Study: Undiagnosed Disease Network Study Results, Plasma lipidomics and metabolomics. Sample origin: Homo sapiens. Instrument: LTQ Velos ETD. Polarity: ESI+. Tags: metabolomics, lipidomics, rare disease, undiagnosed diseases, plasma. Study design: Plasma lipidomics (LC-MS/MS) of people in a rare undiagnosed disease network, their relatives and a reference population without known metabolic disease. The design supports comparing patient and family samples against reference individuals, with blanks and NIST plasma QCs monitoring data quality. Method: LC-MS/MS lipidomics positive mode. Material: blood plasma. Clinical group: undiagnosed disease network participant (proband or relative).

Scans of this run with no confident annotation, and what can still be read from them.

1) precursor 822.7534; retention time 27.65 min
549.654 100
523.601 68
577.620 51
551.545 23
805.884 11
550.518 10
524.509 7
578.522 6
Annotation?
Tentative composition C51H100NO6+.

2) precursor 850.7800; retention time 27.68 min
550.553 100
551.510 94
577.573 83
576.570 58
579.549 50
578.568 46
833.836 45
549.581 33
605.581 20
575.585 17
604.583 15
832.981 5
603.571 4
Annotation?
Tentative composition C53H102NO6+. What was isolated is the M+2 isotope of that ion.

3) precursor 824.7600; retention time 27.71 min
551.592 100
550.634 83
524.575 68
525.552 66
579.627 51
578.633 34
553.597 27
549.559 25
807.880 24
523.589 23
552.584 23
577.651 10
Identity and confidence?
Tentative composition C51H100NO6+. What was isolated is the M+2 isotope of that ion.

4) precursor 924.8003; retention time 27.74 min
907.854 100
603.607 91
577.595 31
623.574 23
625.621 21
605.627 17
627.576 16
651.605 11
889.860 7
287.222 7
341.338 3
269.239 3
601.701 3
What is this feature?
Composition C59H106NO6+; not identified further. This scan alone may not settle the call.

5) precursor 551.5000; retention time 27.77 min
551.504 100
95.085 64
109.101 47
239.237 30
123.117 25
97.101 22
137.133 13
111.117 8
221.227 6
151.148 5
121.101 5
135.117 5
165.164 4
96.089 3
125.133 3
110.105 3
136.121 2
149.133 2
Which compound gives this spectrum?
Small ions: 165.164 C12H21+, 151.148 C11H19+, 137.133 C10H17+, 135.117 C10H15+, 123.117 C9H15+, 121.101 C9H13+, 111.117 C8H15+, 109.101 C8H13+, 97.101 C7H13+, 95.085 C7H11+.

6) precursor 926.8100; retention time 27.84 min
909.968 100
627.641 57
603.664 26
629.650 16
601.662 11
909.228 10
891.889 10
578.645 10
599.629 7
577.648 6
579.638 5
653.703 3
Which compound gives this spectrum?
Tentative composition C59H106NO6+. What was isolated is the M+2 isotope of that ion.

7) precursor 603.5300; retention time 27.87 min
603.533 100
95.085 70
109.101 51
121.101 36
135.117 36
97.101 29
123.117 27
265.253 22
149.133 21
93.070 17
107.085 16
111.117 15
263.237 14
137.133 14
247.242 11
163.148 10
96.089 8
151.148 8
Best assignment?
Small ions: 163.148 C12H19+, 151.148 C11H19+, 149.133 C11H17+, 137.133 C10H17+, 135.117 C10H15+, 123.117 C9H15+, 121.101 C9H13+, 111.117 C8H15+, 109.101 C8H13+, 107.085 C8H11+, 97.101 C7H13+, 95.085 C7H11+, 93.070 C7H9+.

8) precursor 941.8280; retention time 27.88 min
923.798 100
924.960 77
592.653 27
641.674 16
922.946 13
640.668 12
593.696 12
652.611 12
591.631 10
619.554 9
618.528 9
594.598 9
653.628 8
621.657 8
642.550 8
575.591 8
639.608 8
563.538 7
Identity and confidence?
Tentative composition C59H109N2O6+. This ion alone may not settle the call.
Fragment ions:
594.598 = C42H76N+
621.657 = C42H85O2+
639.608 = C44H79O2+
641.674 = C44H85N2+
923.798 = C59H105NO6+•
